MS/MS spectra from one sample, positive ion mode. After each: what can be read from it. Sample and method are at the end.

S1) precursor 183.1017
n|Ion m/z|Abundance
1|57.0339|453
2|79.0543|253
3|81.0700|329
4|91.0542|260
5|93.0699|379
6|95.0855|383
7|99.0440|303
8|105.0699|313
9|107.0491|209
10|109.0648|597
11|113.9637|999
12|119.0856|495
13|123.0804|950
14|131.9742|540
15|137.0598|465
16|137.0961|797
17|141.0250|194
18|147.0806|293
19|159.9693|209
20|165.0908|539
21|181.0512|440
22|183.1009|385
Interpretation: Likely formula C10H14O3 ([M+H]+, ion C10H15O3+). RT 124 s.
Peak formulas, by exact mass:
  57.0339: C3H5O+ (loss of C7H10O2)
  79.0543: C6H7+ (loss of C4H8O3)
  81.0700: C6H9+ (loss of C4H6O3)
  91.0542: C7H7+ (loss of C3H8O3)
  93.0699: C7H9+ (loss of C3H6O3)
  95.0855: C7H11+ (loss of C3H4O3)
  99.0440: C5H7O2+ (loss of C5H8O)
  105.0699: C8H9+ (loss of C2H6O3)
  107.0491: C7H7O+ (loss of C3H8O2)
  109.0648: C7H9O+ (loss of C3H6O2)
  119.0856: C9H11+ (loss of CH2O2 + H2O)
  123.0804: C8H11O+ (loss of C2H4O2)
  137.0598: C8H9O2+ (loss of C2H6O)
  137.0961: C9H13O+ (loss of CH2O2)
  147.0806: C10H11O+ (loss of 2 H2O)
  165.0908: C10H13O2+ (loss of H2O)
  183.1009: C10H15O3+ precursor

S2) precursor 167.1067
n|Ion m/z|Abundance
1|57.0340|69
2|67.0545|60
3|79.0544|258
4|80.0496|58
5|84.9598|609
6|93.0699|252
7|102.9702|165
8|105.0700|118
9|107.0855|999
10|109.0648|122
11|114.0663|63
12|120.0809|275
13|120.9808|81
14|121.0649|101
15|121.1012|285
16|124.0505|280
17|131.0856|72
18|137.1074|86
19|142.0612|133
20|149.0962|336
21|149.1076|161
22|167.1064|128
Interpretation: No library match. No confident formula. Precursor loses H2O to 149.0962, CH2O2 to 121.1012, C2H6O to 121.0649, C2H4O2 to 107.0855. Small ions: 149.0962 C10H13O+, 137.1074 C8H13N2+, 124.0505 C5H6N3O+, 121.1012 C9H13+, 121.0649 C8H9O+, 120.0809 C8H10N+, 109.0648 C7H9O+, 107.0855 C8H11+, 105.0700 C8H9+, 93.0699 C7H9+, 79.0544 C6H7+, 67.0545 C5H7+, 57.0340 C3H5O+. Often a marker: 120.0809 (phenylalanine immonium); isomers are possible. RT 124 s.

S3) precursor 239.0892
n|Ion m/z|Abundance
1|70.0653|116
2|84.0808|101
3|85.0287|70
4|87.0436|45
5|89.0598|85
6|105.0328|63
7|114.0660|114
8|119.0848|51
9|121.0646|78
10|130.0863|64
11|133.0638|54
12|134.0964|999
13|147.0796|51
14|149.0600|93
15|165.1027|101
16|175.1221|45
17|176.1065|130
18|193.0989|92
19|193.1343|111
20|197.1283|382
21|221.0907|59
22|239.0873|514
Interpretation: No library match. No confident formula. Small ions: 165.1027 C9H13N2O+, 134.0964 C9H12N+, 130.0863 C6H12NO2+, 119.0848 C9H11+, 114.0660 C4H8N3O+, 89.0598 C4H9O2+, 85.0287 C4H5O2+, 84.0808 C5H10N+, 70.0653 C4H8N+. RT 129 s.

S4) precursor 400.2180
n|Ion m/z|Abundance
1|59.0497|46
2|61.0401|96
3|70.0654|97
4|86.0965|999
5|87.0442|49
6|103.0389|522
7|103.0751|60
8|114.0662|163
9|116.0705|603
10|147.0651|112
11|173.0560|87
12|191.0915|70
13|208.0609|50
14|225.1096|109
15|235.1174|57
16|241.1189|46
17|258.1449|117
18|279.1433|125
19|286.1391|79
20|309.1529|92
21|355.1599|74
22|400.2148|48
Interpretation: Likely magnesium adduct ion: MgC18H34NO7+. RT 128 s.

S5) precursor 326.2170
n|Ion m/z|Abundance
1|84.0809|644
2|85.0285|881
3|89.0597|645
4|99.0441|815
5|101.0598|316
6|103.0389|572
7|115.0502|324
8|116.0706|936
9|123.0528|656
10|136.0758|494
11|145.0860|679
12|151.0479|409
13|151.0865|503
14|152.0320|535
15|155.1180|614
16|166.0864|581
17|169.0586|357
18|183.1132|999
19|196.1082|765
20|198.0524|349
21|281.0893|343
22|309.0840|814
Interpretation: Ion formula C14H32NO7+; adduct and structure open. This ion alone may not settle the call. RT 133 s.
Peak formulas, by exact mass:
  84.0809: C5H10N+
  85.0285: C4H5O2+
  89.0597: C4H9O2+
  99.0441: C5H7O2+
  101.0598: C5H9O2+
  103.0389: C4H7O3+
  116.0706: C5H10NO2+
  136.0758: C8H10NO+ (loss of C6H22O6)
  145.0860: C7H13O3+ (loss of C7H19NO4)
  166.0864: C9H12NO2+ (loss of C5H20O5)

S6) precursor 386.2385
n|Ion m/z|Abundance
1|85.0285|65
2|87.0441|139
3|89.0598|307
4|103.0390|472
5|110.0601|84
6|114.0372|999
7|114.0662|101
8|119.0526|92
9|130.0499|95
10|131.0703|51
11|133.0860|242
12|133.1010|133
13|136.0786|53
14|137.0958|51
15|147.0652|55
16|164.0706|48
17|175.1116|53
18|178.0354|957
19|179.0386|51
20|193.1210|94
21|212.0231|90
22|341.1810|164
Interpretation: Ion formula C16H36NO9+; adduct and structure open. A better scan would help confirm this. RT 131 s.
Peak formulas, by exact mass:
  85.0285: C4H5O2+
  87.0441: C4H7O2+
  89.0598: C4H9O2+
  103.0390: C4H7O3+
  131.0703: C6H11O3+
  133.0860: C6H13O3+
  133.1010: C10H13+
  137.0958: C9H13O+
  147.0652: C6H11O4+
  164.0706: C9H10NO2+
  175.1116: C12H15O+
  178.0354: C5H8NO6+
  341.1810: C14H29O9+ (loss of C2H7N)

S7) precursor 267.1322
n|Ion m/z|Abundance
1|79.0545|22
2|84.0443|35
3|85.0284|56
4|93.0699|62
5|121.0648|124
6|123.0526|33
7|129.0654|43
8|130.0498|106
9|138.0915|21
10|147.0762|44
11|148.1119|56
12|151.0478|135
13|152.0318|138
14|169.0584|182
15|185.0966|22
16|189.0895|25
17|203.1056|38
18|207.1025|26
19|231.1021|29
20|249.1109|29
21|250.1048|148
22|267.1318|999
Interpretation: [M+Na]+ of C11H20N2O4; a weak lead is hexanoylglutamine, CCCCCC(=O)NC(CCC(N)=O)C(=O)O or something close to it. RT 132 s.
Ranked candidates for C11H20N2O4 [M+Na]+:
  hexanoylglutamine, CCCCCC(=O)NC(CCC(N)=O)C(=O)O 15%
  other 85%
Peak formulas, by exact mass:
  79.0545: C6H7+ (loss of C5H13N2NaO4)
  84.0443: C4H6NO+ (loss of C7H14NNaO3)
  85.0284: C4H5O2+ (loss of C7H15N2NaO2)
  93.0699: C7H9+ (loss of C4H11N2NaO4)
  121.0648: C8H9O+ (loss of C3H11N2NaO3)
  123.0526: C4H8N2NaO+ (loss of C7H12O3)
  129.0654: C5H9N2O2+ (loss of C6H11NaO2)
  130.0498: C5H8NO3+ (loss of C6H12NNaO)
  138.0915: C8H12NO+ (loss of C3H8NNaO3)
  147.0762: C5H11N2O3+ (loss of C6H9NaO)
  148.1119: C10H14N+ (loss of CH6NNaO4)
  151.0478: C5H8N2NaO2+ (loss of C6H12O2)
  152.0318: C5H7NNaO3+ (loss of C6H13NO)
  169.0584: C5H10N2NaO3+ (loss of C6H10O)
  189.0895: C10H14NaO2+ (loss of CH6N2O2)
  250.1048: C11H17NNaO4+ (loss of NH3)
  267.1318: C11H20N2NaO4+ precursor

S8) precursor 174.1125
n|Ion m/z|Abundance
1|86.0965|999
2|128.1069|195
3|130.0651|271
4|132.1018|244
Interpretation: [M+H]+ of C8H15NO3; a weak lead is N-acetyl-l-leucine, CC(=O)NC(CC(C)C)C(=O)O or something close to it. Class: Carboxylic acids and derivatives. RT 133 s.
Ranked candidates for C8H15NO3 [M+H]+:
  N-acetyl-l-leucine, CC(=O)NC(CC(C)C)C(=O)O 62%
  N-Acetyl-allo-isoleucine, CCC(C)C(NC(C)=O)C(=O)O 6%
  N-acetyl-d-norleucine, CCCCC(NC(C)=O)C(=O)O 6%
  other 26%
Peak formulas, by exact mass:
  86.0965: C5H12N+ (loss of C3H4O3)
  128.1069: C7H14NO+ (loss of CH2O2)
  132.1018: C6H14NO2+ (loss of C2H2O)

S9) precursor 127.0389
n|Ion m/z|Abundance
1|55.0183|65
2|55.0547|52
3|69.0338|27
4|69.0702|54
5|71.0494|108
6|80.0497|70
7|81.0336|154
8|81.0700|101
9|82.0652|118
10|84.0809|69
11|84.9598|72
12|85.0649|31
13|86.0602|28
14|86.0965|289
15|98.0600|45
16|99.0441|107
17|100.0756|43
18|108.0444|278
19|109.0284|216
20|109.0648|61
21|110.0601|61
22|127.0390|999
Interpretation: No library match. No confident formula. Precursor loses H2O to 109.0284, CO to 99.0441, CH2O2 to 81.0336. Small ions: 109.0284 C6H5O2+, 99.0441 C5H7O2+, 81.0336 C5H5O+, 71.0494 C4H7O+, 69.0338 C4H5O+, 55.0547 C4H7+, 55.0183 C3H3O+. RT 128 s.

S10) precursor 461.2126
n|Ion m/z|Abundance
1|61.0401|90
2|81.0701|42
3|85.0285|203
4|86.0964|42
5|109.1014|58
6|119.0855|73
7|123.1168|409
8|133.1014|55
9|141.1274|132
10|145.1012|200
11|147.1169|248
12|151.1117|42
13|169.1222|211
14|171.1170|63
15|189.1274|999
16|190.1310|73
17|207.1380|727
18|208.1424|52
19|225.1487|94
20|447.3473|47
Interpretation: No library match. Ranked ion formulas (unconfirmed): C20H33N2O10+ (score 0.44, explains 97%). Small ions: 171.1170 C13H15+, 147.1169 C11H15+, 145.1012 C11H13+, 141.1274 C9H17O+, 133.1014 C10H13+, 123.1168 C9H15+, 119.0855 C9H11+, 109.1014 C8H13+, 85.0285 C4H5O2+. RT 132 s.

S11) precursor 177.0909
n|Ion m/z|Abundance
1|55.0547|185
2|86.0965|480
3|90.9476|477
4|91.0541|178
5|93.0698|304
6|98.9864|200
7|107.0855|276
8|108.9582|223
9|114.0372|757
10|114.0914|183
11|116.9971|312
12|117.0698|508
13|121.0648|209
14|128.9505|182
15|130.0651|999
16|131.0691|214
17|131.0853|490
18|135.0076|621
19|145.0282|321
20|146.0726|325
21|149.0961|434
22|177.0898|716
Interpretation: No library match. No confident formula. Precursor loses CO to 149.0961, CH2O2 to 131.0853, C2H4O2 to 117.0698. Small ions: 149.0961 C10H13O+, 131.0853 C10H11+, 130.0651 C9H8N+, 121.0648 C8H9O+, 117.0698 C9H9+, 114.0914 C6H12NO+, 107.0855 C8H11+, 93.0698 C7H9+, 91.0541 C7H7+, 86.0965 C5H12N+, 55.0547 C4H7+. Often a marker: 130.0651 (indole methylene), 91.0541 (benzyl or tropylium), 86.0965 (leucine or isoleucine immonium); isomers are possible. RT 125 s.

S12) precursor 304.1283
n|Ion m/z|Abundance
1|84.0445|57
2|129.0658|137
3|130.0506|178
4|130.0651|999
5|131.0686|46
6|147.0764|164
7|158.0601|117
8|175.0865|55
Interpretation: Likely indol-3-ylacetylglutamine, NC(=O)CCC(NC(=O)Cc1c[nH]c2ccccc12)C(=O)O (C15H17N3O4, [M+H]+). RT 134 s.
Ranked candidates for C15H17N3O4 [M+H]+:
  indol-3-ylacetylglutamine, NC(=O)CCC(NC(=O)Cc1c[nH]c2ccccc12)C(=O)O 72%
  other 28%
Peak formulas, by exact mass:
  84.0445: C4H6NO+
  129.0658: C5H9N2O2+ (loss of C10H9NO2)
  130.0506: C5H8NO3+ (*C(CCC(N)=O)C(=O)O)
  130.0651: C9H8N+ indolylmethyl (quinolinium)
  147.0764: C5H11N2O3+ (*NC(CCC(N)=O)C(=O)O)
  158.0601: C10H8NO+ (*C(=O)Cc1c[nH]c2ccccc12)
  175.0865: C10H11N2O+ (*NC(=O)Cc1c[nH]c2ccccc12)

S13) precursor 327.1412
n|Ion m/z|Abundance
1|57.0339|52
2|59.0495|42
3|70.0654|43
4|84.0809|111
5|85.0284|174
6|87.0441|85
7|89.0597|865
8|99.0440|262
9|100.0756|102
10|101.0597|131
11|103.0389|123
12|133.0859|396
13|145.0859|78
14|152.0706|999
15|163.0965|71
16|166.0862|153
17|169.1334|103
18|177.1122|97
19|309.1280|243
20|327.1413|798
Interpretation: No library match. No confident formula. Small ions: 152.0706 C8H10NO2+, 145.0859 C7H13O3+, 133.0859 C6H13O3+, 103.0389 C4H7O3+, 101.0597 C5H9O2+, 99.0440 C5H7O2+, 89.0597 C4H9O2+, 87.0441 C4H7O2+, 85.0284 C4H5O2+, 84.0809 C5H10N+, 57.0339 C3H5O+. Often a marker: 133.0859 (polyethylene glycol unit), 89.0597 (polyethylene glycol unit); isomers are possible. RT 129 s.

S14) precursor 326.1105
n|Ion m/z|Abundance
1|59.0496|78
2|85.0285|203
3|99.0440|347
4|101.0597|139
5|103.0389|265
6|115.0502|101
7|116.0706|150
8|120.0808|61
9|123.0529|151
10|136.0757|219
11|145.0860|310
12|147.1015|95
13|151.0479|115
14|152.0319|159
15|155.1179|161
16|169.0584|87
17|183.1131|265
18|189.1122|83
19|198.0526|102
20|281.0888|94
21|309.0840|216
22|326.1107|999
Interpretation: [M+Na]+ of C15H17N3O4; a weak lead is indol-3-ylacetylglutamine, NC(=O)CCC(NC(=O)Cc1c[nH]c2ccccc12)C(=O)O or something close to it. Class: Carboxylic acids and derivatives. RT 135 s.
Ranked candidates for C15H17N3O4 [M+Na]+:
  indol-3-ylacetylglutamine, NC(=O)CCC(NC(=O)Cc1c[nH]c2ccccc12)C(=O)O 32%
  other 68%
Peak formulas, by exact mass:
  59.0496: C3H7O+
  85.0285: C4H5O2+
  99.0440: C5H7O2+
  101.0597: C5H9O2+
  103.0389: C4H7O3+
  115.0502: C4H7N2O2+
  116.0706: C5H10NO2+
  120.0808: C8H10N+
  123.0529: C4H8N2NaO+
  136.0757: C8H10NO+ (loss of C7H7N2NaO3)
  145.0860: C7H13O3+ (loss of C8H4N3NaO)
  151.0479: C5H8N2NaO2+ (loss of C10H9NO2)
  152.0319: C5H7NNaO3+ (loss of C10H10N2O)
  169.0584: C5H10N2NaO3+ (loss of C10H7NO)
  183.1131: C9H15N2O2+ (loss of C6H2NNaO2)
  198.0526: C10H9NNaO2+ (loss of C5H8N2O2)
  281.0888: C14H14N2NaO3+ (loss of CH3NO)
  309.0840: C15H14N2NaO4+ (loss of NH3)
  326.1107: C15H17N3NaO4+ precursor

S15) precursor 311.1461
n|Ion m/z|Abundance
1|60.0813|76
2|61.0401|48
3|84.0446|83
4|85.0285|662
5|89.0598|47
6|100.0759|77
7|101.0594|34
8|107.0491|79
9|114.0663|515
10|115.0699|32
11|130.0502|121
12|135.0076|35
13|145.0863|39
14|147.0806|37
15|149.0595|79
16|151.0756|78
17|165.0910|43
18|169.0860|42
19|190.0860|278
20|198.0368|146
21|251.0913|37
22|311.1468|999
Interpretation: Ion formula probably C14H24NaO6+. This ion alone may not settle the call. RT 124 s.

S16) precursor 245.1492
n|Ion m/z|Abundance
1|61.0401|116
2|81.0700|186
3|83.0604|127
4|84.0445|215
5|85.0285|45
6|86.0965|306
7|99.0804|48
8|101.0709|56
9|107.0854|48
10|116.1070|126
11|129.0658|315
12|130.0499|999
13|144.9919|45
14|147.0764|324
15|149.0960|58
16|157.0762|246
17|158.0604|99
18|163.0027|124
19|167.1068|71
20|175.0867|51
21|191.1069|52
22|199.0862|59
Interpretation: [M+H]+ of C11H20N2O4; best candidate, uncertain: isocaproylglutamine, CC(C)CCC(=O)NC(CCC(N)=O)C(=O)O. Class: Carboxylic acids and derivatives. RT 124 s.
Ranked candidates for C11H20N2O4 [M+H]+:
  isocaproylglutamine, CC(C)CCC(=O)NC(CCC(N)=O)C(=O)O 62%
  hexanoylglutamine, CCCCCC(=O)NC(CCC(N)=O)C(=O)O 17%
  other 21%
Peak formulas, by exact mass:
  81.0700: C6H9+ (loss of C5H12N2O4)
  83.0604: C4H7N2+ (loss of C7H14O4)
  84.0445: C4H6NO+ (loss of C7H15NO3)
  85.0285: C4H5O2+ (loss of C7H16N2O2)
  86.0965: C5H12N+ (loss of C6H9NO4)
  99.0804: C6H11O+ (loss of C5H10N2O3)
  101.0709: C4H9N2O+ (loss of C7H12O3)
  107.0854: C8H11+ (loss of C3H10N2O4)
  116.1070: C6H14NO+ (loss of C5H7NO3)
  129.0658: C5H9N2O2+ (loss of C6H12O2)
  130.0499: C5H8NO3+ (loss of C6H13NO)
  147.0764: C5H11N2O3+ (loss of C6H10O)
  149.0960: C10H13O+ (loss of CH8N2O3)
  157.0762: C10H9N2+ (loss of CH12O4)
  167.1068: C10H15O2+ (loss of CH6N2O2)
  175.0867: C10H11N2O+ (loss of CH10O3)

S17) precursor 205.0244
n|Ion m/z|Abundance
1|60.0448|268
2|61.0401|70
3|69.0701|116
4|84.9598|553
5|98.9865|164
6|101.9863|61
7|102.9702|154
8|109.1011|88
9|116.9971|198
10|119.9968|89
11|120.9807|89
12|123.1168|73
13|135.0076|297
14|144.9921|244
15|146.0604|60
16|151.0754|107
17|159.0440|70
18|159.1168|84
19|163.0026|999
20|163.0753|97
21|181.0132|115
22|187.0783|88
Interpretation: Likely calcium adduct ion: CaC3H9N4O4+. RT 132 s.

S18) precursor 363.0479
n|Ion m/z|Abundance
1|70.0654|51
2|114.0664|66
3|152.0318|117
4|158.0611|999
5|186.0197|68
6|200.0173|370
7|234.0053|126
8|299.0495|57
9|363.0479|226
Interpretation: Likely Thujan-3-ol, CC(=O)NC(CSC(S)=NCCCC[S+](C)[O-])C(=O)O (C11H20N2O4S3, [M+Na]+). Class: Carboxylic acids and derivatives. RT 127 s.
Ranked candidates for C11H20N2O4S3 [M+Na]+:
  Thujan-3-ol, CC(=O)NC(CSC(S)=NCCCC[S+](C)[O-])C(=O)O 74%
  other 26%
Peak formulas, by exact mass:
  70.0654: C4H8N+
  152.0318: C5H7NNaO3+
  158.0611: C5H13NNaOS+
  186.0197: C5H9NNaO3S+ (loss of C6H11NOS2)
  200.0173: C6H11NNaOS2+ (loss of C5H9NO3S)
  234.0053: C6H13NNaOS3+ (loss of C5H7NO3)
  299.0495: C10H16N2NaO3S2+ (loss of CH4OS)
  363.0479: C11H20N2NaO4S3+ precursor

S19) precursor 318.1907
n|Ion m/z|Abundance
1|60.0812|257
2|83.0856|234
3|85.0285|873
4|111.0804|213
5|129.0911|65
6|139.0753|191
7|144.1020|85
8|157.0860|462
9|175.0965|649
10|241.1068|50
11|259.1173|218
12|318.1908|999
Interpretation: A weak lead: CAR 8:1;O2, C15H27NO6, [M+H]+. RT 131 s.
Peak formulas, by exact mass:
  60.0812: C3H10N+
  83.0856: C6H11+
  85.0285: C4H5O2+
  111.0804: C7H11O+
  129.0911: C7H13O2+ (loss of C8H15NO4)
  139.0753: C8H11O2+ (loss of C7H17NO4)
  144.1020: C7H14NO2+ (loss of C8H14O4)
  157.0860: C8H13O3+ (loss of C7H15NO3)
  175.0965: C8H15O4+ (loss of C7H13NO2)
  241.1068: C12H17O5+ (loss of C3H11NO)
  259.1173: C12H19O6+ (loss of C3H9N)
  318.1908: C15H28NO6+ precursor

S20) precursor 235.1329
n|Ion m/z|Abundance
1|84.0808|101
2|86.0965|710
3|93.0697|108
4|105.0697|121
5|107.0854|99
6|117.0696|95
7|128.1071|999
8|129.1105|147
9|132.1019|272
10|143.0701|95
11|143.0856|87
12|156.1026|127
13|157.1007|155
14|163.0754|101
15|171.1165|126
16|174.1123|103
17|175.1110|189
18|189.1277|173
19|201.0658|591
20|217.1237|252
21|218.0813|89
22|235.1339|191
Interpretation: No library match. No confident formula. Precursor loses H2O to 217.1237, CH2O2 to 189.1277, C2H4O2 to 175.1110, CH2O2 + H2O to 171.1165. Small ions: 171.1165 C13H15+, 157.1007 C12H13+, 143.0856 C11H11+, 128.1071 C7H14NO+, 117.0696 C9H9+, 107.0854 C8H11+, 105.0697 C8H9+, 93.0697 C7H9+, 86.0965 C5H12N+, 84.0808 C5H10N+. Often a marker: 86.0965 (leucine or isoleucine immonium); isomers are possible. RT 125 s.

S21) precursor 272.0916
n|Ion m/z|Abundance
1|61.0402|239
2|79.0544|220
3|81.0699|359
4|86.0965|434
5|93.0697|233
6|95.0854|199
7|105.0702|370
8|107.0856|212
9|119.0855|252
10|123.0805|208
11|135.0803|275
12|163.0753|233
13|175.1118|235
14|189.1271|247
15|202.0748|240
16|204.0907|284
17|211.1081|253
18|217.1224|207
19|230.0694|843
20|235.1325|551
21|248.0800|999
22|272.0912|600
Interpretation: Ion formula probably C10H19NNaO4S+. This ion alone may not settle the call. RT 126 s.

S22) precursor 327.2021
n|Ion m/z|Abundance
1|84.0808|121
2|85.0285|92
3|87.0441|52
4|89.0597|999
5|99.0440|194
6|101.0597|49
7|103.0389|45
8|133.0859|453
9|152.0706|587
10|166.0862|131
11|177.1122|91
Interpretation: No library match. Ranked ion formulas (unconfirmed): C15H27N4O4+ (score 0.60, explains 98%). The first would be C15H26N4O4 as [M+H]+. If C15H27N4O4+: peaks explained: 166.0862 C9H12NO2+, 152.0706 C8H10NO2+, 103.0389 C4H7O3+, 101.0597 C5H9O2+, 99.0440 C5H7O2+, 87.0441 C4H7O2+, 85.0285 C4H5O2+, 84.0808 C5H10N+. RT 130 s.

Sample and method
Sample origin: Homo sapiens
Acquired on: Q Exactive
Study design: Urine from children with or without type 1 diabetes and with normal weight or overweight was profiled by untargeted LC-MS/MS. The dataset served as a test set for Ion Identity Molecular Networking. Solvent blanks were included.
Material: urine
Method: C18 RP-UHPLC, positive mode, Q Exactive
Project: IIN - Seed Urine Data
MassIVE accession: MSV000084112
